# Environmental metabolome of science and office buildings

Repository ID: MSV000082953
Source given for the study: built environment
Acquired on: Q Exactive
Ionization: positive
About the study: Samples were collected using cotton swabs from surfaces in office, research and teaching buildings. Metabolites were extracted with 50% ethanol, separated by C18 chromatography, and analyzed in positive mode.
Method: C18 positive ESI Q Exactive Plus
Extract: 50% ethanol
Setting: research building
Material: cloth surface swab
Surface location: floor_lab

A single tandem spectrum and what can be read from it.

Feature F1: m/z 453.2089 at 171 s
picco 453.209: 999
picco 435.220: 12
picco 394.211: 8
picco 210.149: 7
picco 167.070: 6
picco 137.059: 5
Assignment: The ion is C18H38KO10+. This ion alone may not settle the call.
